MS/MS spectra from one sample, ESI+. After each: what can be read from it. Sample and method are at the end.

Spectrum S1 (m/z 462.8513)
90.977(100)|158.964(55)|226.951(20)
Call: Likely salt cluster ion: C4H8O10Cl2Na6K+. Confidence 0.87. tR 4.8 min.

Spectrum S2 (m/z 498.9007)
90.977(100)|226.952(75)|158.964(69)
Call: Likely salt cluster ion: C7H3O10F6Na6+. Confidence 0.96. tR 5.0 min.

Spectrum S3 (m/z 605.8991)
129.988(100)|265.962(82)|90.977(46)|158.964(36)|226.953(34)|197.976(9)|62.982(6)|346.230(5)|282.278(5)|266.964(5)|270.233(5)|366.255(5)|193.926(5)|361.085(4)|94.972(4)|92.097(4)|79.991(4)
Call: Likely inorganic or metal-containing ion. Confidence 0.80. tR 4.9 min.

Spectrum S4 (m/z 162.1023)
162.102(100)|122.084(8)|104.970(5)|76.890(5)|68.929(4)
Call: Likely formula C9H11N3 ([M+H]+, ion C9H12N3+). tR 4.8 min.

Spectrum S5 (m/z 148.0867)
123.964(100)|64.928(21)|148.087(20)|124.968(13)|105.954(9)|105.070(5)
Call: Tentative composition C8H10N3+. This spectrum alone may not be enough to confirm it. Much of the strong signal is not assigned to this ion. tR 5.0 min.

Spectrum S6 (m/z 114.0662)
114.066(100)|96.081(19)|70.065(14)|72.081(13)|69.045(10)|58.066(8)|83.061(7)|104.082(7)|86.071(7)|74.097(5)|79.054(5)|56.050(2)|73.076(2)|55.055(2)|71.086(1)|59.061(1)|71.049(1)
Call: Likely formula C4H7N3O ([M+H]+, ion C4H8N3O+). tR 4.9 min.

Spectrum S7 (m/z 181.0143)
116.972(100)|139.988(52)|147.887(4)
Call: Likely inorganic or metal-containing ion. A better scan would help confirm this. Confidence 0.78. tR 4.9 min.

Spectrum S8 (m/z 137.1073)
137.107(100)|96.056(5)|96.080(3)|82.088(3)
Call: Tentative composition C8H13N2+. tR 4.8 min.

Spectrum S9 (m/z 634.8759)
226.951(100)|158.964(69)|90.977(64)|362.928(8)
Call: Likely inorganic or metal-containing ion. Confidence 0.80. tR 4.8 min.

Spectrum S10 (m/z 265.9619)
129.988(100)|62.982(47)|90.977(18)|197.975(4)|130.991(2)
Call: Likely inorganic or metal-containing ion. Confidence 0.80. tR 4.9 min.

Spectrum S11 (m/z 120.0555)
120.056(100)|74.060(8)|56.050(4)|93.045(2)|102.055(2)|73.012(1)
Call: Tentative composition C6H6N3+. This spectrum alone may not be enough to confirm it. tR 5.0 min.

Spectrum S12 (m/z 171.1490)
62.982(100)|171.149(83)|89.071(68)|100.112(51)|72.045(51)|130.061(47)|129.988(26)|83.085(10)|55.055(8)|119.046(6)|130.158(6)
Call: Likely formula C9H18N2O ([M+H]+, ion C9H19N2O+). tR 4.9 min.

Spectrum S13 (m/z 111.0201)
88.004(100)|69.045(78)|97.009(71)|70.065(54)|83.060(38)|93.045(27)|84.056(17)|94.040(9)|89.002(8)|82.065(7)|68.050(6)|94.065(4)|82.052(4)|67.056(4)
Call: No formula scored well. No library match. tR 5.0 min.

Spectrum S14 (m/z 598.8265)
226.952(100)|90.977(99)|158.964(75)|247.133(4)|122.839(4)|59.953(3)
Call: Likely inorganic or metal-containing ion. Confidence 0.80. tR 4.8 min.

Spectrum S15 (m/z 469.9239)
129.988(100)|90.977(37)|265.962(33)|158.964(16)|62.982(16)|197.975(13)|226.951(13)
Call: Likely inorganic or metal-containing ion. Confidence 0.80. tR 4.8 min.

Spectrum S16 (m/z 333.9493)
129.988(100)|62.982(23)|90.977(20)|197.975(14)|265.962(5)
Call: Likely inorganic or metal-containing ion. Confidence 0.80. tR 4.8 min.
